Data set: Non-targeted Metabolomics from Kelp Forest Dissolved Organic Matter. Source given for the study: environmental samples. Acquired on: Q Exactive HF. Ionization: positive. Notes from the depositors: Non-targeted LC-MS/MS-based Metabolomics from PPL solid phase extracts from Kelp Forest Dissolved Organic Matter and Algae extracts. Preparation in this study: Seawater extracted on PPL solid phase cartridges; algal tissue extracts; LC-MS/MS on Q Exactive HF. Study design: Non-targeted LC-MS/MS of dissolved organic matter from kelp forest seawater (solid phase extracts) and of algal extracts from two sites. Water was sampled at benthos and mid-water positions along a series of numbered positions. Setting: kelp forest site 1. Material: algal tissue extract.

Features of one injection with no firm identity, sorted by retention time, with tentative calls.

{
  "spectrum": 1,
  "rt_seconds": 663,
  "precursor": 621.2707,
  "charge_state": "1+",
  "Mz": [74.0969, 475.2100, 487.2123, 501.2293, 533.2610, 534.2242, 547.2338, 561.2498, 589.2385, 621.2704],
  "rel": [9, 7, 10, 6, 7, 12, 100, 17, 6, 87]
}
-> Ion formula probably C36H37N4O6+.

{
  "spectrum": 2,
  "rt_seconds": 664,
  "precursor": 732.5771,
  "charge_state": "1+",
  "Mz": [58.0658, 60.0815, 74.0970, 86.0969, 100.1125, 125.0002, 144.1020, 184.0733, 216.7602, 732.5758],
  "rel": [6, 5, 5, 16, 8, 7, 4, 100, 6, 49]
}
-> By mass alone: 100.1125 C6H14N+, 86.0969 C5H12N+, 74.0970 C4H12N+.

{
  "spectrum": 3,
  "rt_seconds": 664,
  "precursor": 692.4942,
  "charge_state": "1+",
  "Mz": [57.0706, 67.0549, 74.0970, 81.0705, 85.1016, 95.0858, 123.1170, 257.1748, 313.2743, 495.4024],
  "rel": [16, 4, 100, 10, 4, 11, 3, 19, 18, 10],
  "ion": ["C4H9+", "C5H7+", "C4H12N+", "C6H9+", "", "C7H11+", "", "C14H25O4+", "C19H37O3+", "C28H56NaO5+"]
}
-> Ion formula probably C34H71NNaO11+. Another ion of the same compound would help confirm this.

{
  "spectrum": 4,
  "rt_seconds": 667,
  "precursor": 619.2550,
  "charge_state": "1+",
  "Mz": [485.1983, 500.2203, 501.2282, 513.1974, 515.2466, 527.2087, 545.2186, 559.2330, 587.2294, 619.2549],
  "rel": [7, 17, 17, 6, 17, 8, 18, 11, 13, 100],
  "ion": ["", "C29H30N3O5+", "", "", "C33H31N4O2+", "C33H27N4O3+ loss of C3H8O3", "C33H29N4O4+ loss of C3H6O2", "", "C35H31N4O5+ loss of CH4O", "C36H35N4O6+ (precursor)"]
}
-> Likely formula C36H34N4O6 ([M+H]+, ion C36H35N4O6+). Class: Tetrapyrroles and derivatives. A better scan would help confirm this.
Chance of each structure for C36H34N4O6 [M+H]+: C=CC1=C(C)C2=NC1=CC1=NC(=CC3=NC4=C(C5=NC(=C2)C(C)=C5CCC(=O)OC)C(C(=O)OC)OC(=O)C4=C3C)C(CC)=C1C (in silico), p=0.07 | C=Cc1c(C)c2cc3nc(cc4[nH]c(cc5nc(cc1[nH]2)C(C)=C5CC)cc4C(=O)O)C1(C)C3=CC=C(C(=O)OC)C1C(=O)OC (in silico), p=0.03 | none of these, p=0.90

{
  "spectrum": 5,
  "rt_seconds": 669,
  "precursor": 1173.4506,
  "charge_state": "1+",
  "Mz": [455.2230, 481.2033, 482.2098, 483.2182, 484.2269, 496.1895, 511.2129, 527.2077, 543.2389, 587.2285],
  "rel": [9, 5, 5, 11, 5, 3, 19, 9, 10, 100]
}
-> Ion formula probably C70H61N8O10+. Some main peaks are unassigned, so the spectrum may be mixed.

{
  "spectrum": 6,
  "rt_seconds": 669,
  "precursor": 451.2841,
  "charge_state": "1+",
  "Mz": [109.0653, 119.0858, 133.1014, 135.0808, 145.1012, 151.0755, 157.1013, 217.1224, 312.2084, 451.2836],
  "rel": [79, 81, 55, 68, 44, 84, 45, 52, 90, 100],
  "ion": ["C7H9O+", "C9H11+", "C10H13+", "C9H11O+", "C11H13+", "C9H11O2+", "C12H13+", "C14H17O2+", "C21H28O2+•", "C29H39O4+ (precursor)"]
}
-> Ion formula probably C29H39O4+.

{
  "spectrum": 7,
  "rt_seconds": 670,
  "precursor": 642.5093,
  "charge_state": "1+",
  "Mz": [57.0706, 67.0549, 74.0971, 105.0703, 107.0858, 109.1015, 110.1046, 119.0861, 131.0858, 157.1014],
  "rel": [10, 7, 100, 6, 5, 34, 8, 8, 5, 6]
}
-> Formula candidates: C40H68NO5+ 0.81. Assuming C40H68NO5+: fragment formulas: 157.1014 C12H13+, 131.0858 C10H11+, 119.0861 C9H11+, 109.1015 C8H13+, 107.0858 C8H11+, 105.0703 C8H9+, 67.0549 C5H7+, 57.0706 C4H9+.

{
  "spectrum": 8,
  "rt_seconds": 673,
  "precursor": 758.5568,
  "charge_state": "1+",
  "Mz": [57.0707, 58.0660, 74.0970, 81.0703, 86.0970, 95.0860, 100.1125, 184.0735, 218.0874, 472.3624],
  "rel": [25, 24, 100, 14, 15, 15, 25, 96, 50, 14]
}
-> By mass alone: 100.1125 C6H14N+, 95.0860 C7H11+, 86.0970 C5H12N+, 81.0703 C6H9+, 74.0970 C4H12N+.

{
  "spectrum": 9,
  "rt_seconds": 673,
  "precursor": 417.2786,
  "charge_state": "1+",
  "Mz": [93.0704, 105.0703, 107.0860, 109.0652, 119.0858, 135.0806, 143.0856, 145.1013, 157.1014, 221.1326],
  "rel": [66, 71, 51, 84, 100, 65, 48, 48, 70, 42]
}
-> Formula candidates: C29H37O2+ 0.87; C21H41N2O4S+ 0.13. Assuming C29H37O2+: fragments: 221.1326 C17H17+, 157.1014 C12H13+, 145.1013 C11H13+, 143.0856 C11H11+, 135.0806 C9H11O+, 119.0858 C9H11+, 109.0652 C7H9O+, 107.0860 C8H11+, 105.0703 C8H9+, 93.0704 C7H9+.

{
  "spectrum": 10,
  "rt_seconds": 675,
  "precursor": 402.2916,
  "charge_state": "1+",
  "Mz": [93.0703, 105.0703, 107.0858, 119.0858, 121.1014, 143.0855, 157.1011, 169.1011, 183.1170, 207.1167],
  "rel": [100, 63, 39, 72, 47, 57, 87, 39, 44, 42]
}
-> By mass alone: 121.1014 C9H13+, 119.0858 C9H11+, 107.0858 C8H11+, 105.0703 C8H9+, 93.0703 C7H9+.

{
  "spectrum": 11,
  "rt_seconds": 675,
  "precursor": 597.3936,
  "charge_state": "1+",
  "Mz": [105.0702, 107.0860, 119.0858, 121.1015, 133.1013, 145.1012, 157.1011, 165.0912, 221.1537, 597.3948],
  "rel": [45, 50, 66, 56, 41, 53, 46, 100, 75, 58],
  "ion": ["C8H9+", "C8H11+", "C9H11+", "C9H13+", "C10H13+", "C11H13+", "C12H13+", "C10H13O2+", "C14H21O2+", "C40H53O4+ (precursor)"]
}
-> Ion formula probably C40H53O4+.

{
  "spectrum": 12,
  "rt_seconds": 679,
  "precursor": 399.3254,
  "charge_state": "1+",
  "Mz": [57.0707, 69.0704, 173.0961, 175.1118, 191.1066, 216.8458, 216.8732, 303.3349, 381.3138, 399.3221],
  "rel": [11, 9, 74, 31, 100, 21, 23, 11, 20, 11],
  "ion": ["C4H9+", "C5H9+", "C12H13O+", "C12H15O+", "C12H15O2+", "", "", "", "", ""]
}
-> Likely formula C27H42O2 ([M+H]+, ion C27H43O2+). Class: Steroids and steroid derivatives.
Chance of each structure for C27H42O2 [M+H]+: CC(C)CCCC(C)C1CCC2C3=C(CCC21C)C1(C)CCC(O)CC1=CC3=O, p=0.44 | CC1=C(C=CC2=CCCC3(C)C2CCC3C(C)CCCC(C)C)CC(O)CC1=O, p=0.06 | none of these, p=0.50

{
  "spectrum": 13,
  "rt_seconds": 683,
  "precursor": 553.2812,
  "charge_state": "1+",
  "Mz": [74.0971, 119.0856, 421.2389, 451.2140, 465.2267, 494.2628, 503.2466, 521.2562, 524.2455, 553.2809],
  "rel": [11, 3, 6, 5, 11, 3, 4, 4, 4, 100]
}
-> Losses from the precursor: CH4O to 521.2562. By mass alone: 119.0856 C9H11+.

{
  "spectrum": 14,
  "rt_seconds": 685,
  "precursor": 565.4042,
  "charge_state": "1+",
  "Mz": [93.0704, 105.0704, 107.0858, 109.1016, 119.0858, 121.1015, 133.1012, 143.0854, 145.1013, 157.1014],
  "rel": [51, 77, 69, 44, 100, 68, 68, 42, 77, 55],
  "ion": ["C7H9+", "C8H9+", "C8H11+", "C8H13+", "C9H11+", "C9H13+", "C10H13+", "C11H11+", "C11H13+", "C12H13+"]
}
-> [M+H]+ of C40H52O2; a weak lead is CC(C#CC1=C(C)CC(O)CC1(C)C)=CC=CC(C)=CC=CC=C(C)C=CC=C(C)C#CC1C(C)=CC(O)CC1(C)C or something close to it.
Chance of each structure: violaxanthin, CC(C=CC=C(C)C=CC12OC1(C)CC(O)CC2(C)C)=CC=CC=C(C)C=CC=C(C)C=CC12OC1(C)CC(O)CC2(C)C as [M+H-2H2O]+, p=0.05 | CC(C#CC1=C(C)CC(O)CC1(C)C)=CC=CC(C)=CC=CC=C(C)C=CC=C(C)C#CC1C(C)=CC(O)CC1(C)C as [M+H]+, p=0.05 | none of these, p=0.90

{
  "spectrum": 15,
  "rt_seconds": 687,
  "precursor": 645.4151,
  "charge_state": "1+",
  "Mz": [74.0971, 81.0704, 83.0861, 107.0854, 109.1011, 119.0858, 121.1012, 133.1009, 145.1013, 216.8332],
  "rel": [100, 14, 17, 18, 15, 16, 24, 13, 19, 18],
  "ion": ["", "C6H9+", "C6H11+", "C8H11+", "C8H13+", "C9H11+", "C9H13+", "C10H13+", "C11H13+", ""]
}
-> Ion formula probably C41H57O6+.

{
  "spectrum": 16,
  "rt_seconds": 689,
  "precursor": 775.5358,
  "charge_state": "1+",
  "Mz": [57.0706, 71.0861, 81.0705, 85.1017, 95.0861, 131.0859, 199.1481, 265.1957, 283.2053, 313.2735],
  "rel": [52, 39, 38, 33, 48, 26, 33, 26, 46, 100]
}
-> By mass alone: 131.0859 C10H11+, 95.0861 C7H11+, 85.1017 C6H13+, 81.0705 C6H9+, 71.0861 C5H11+.

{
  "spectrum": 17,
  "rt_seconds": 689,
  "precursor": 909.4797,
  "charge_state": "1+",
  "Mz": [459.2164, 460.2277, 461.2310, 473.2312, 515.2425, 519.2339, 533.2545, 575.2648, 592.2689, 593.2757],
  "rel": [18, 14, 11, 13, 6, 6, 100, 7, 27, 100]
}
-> Unknown.

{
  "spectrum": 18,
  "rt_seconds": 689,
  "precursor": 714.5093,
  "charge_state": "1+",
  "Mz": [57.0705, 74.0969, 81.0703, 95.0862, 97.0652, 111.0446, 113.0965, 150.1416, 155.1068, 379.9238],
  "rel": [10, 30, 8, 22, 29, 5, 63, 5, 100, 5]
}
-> Formula candidates: C46H68NO5+ 0.59. Assuming C46H68NO5+: fragment formulas: 155.1068 C9H15O2+, 113.0965 C7H13O+, 111.0446 C6H7O2+, 97.0652 C6H9O+, 95.0862 C7H11+, 81.0703 C6H9+, 74.0969 C4H12N+, 57.0705 C4H9+.

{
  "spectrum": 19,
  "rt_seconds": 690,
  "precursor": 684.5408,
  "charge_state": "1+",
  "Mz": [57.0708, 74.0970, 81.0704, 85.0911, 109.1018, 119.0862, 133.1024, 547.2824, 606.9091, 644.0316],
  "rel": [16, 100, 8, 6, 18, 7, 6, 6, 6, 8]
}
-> Formula candidates: C39H74NO8+ 0.59. The first would be C39H73NO8 as [M+H]+. Assuming C39H74NO8+: main product ions: 133.1024 C10H13+, 119.0862 C9H11+, 109.1018 C8H13+, 81.0704 C6H9+, 74.0970 C4H12N+, 57.0708 C4H9+.

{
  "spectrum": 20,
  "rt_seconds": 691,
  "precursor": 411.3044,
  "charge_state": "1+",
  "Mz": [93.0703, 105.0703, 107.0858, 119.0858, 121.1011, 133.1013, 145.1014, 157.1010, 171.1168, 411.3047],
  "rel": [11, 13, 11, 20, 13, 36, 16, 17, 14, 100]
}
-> By mass alone: 145.1014 C11H13+, 133.1013 C10H13+, 121.1011 C9H13+, 119.0858 C9H11+, 107.0858 C8H11+, 105.0703 C8H9+, 93.0703 C7H9+.

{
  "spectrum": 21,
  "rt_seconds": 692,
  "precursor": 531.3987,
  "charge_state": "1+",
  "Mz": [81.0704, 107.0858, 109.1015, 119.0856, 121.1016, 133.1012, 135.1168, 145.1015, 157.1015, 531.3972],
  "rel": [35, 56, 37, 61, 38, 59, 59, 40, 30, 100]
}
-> Formula candidates: C40H51+ 0.75. Assuming C40H51+: fragment formulas: 157.1015 C12H13+, 145.1015 C11H13+, 135.1168 C10H15+, 133.1012 C10H13+, 121.1016 C9H13+, 119.0856 C9H11+, 109.1015 C8H13+, 107.0858 C8H11+, 81.0704 C6H9+.

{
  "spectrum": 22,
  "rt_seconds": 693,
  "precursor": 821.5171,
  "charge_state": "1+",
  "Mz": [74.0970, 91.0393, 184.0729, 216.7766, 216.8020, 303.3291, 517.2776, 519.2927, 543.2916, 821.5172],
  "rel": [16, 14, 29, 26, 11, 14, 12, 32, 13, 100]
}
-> By mass alone: 91.0393 C3H7O3+, 74.0970 C4H12N+.

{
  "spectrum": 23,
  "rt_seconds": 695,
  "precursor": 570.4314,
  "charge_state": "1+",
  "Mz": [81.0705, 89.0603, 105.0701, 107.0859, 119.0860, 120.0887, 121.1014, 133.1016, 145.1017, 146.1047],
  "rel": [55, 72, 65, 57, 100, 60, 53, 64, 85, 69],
  "ion": ["C6H9+", "", "C8H9+", "C8H11+", "C9H11+", "", "C9H13+", "C10H13+", "C11H13+", ""]
}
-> Ion formula probably C39H56NO2+.

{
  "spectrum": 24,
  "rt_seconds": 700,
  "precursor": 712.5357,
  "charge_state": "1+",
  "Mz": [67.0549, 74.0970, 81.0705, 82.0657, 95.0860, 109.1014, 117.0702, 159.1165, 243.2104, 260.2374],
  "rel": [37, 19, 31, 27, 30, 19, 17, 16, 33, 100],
  "ion": ["C5H7+", "C4H12N+", "C6H9+", "C5H8N+", "C7H11+", "C8H13+", "C9H9+", "C12H15+", "", "C18H30N+"]
}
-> Tentatively the lipid HexCer 34:3;O3 (C40H73NO9, [M+H]+).

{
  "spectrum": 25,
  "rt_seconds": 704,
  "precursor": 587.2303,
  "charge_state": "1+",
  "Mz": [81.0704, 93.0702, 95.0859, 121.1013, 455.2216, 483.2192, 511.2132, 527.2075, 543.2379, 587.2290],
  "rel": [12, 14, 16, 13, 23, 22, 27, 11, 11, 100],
  "ion": ["C6H9+", "C7H9+", "C7H11+", "C9H13+", "", "", "C33H27N4O2+ loss of C2H4O3", "", "", "C35H31N4O5+ (precursor)"]
}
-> Ion formula probably C35H31N4O5+. A better scan would help confirm this.
Chance of each structure for C35H30N4O5 [M+H]+: C=CC1=C(C)c2cc3[nH]c(c(C=CC(=O)O)c3C)c3c4nc(cc5[nH]c(cc1n2)c(C)c5C=C)C(C)=C4C(=O)C3C(=O)OC, p=0.27 | none of these, p=0.73

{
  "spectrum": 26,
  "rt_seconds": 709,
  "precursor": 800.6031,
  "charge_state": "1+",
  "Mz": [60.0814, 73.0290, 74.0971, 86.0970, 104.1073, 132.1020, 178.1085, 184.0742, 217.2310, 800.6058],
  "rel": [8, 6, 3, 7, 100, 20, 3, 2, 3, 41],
  "ion": ["C3H10N+", "C3H5O2+", "", "C5H12N+", "C5H14NO+", "C6H14NO2+", "", "", "", "C48H82NO8+ (precursor)"]
}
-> Ion formula probably C48H82NO8+.

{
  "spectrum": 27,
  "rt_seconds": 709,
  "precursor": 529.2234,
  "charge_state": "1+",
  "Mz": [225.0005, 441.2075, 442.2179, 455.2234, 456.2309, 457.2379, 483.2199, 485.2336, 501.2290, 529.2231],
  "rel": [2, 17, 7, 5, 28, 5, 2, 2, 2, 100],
  "ion": ["", "C30H25N4+ loss of C3H4O3", "C32H28NO+ loss of CHN3O2", "C31H27N4+ loss of C2H2O3", "C31H28N4+•", "", "C32H27N4O+ loss of CH2O2", "C32H29N4O+ loss of CO2", "C32H29N4O2+ loss of CO", "C33H29N4O3+ (precursor)"]
}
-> [M+H]+ of C33H28N4O3; a weak lead is Cc1cc(C)c(-c2c3nc(cc4nc(cc5[nH]c(c6c7[nH]c2cc7C(=O)OC6=O)CC5(C)C)C=C4)C=C3)c(C)c1 or something close to it.
Chance of each structure for C33H28N4O3 [M+H]+: Cc1cc(C)c(-c2c3nc(cc4nc(cc5[nH]c(c6c7[nH]c2cc7C(=O)OC6=O)CC5(C)C)C=C4)C=C3)c(C)c1, p=0.30 | C=CC1=C(C)C2=NC1=CC1=NC(=CC3=NC4=C(C(=O)OC(=O)C4=C3C)C3=NC(=C2)C(C)=C3C=CC)C(CC)=C1C (in silico), p=0.03 | none of these, p=0.67

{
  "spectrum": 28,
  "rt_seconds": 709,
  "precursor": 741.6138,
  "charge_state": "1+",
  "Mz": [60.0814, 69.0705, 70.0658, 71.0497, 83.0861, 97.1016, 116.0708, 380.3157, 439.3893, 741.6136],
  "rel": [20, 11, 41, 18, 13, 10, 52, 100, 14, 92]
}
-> By mass alone: 116.0708 C5H10NO2+, 97.1016 C7H13+, 83.0861 C6H11+, 71.0497 C4H7O+, 70.0658 C4H8N+, 69.0705 C5H9+. Commonly read as 70.0658 (proline immonium), though other structures fit.

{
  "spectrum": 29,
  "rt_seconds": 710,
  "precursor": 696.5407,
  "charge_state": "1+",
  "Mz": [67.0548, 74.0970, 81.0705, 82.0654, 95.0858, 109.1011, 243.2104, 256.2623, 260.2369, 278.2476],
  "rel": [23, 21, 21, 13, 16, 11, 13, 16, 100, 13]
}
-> Composition C40H74NO8+; not identified further.

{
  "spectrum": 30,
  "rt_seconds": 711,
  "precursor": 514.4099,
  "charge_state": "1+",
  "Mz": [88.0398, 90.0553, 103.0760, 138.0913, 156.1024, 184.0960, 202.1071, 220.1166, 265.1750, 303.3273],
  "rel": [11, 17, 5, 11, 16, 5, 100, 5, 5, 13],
  "ion": ["C3H6NO2+", "C3H8NO2+", "C5H11O2+", "C8H12NO+", "C8H14NO2+", "", "C9H16NO4+", "", "", ""]
}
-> Ion formula probably C29H56NO6+.

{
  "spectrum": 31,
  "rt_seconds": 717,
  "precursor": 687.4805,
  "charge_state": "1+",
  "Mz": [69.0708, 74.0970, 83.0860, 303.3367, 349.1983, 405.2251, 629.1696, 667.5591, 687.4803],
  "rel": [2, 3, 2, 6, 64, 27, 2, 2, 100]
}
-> By mass alone: 74.0970 C4H12N+.

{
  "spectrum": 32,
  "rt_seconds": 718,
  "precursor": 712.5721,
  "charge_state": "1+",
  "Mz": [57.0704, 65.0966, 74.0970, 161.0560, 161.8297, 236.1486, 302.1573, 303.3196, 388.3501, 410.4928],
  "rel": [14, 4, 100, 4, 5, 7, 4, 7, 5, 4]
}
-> By mass alone: 74.0970 C4H12N+, 57.0704 C4H9+.

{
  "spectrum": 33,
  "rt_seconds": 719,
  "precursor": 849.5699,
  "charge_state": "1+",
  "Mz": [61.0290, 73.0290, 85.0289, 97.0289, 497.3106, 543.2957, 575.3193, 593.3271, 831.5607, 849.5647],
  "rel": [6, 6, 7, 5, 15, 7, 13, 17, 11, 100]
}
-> Losses from the precursor: H2O to 831.5607. By mass alone: 97.0289 C5H5O2+, 85.0289 C4H5O2+, 73.0290 C3H5O2+, 61.0290 C2H5O2+.

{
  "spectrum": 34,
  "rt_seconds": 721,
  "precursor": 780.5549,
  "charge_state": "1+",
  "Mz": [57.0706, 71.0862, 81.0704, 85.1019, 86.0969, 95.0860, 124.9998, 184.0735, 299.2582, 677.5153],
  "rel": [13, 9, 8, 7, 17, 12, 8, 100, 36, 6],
  "ion": ["C4H9+", "C5H11+", "C6H9+", "C6H13+", "C5H12N+", "C7H11+", "C2H6O4P+", "C5H15NO4P+", "C18H35O3+", ""]
}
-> Likely formula C44H78NO8P ([M+H]+, ion C44H79NO8P+).
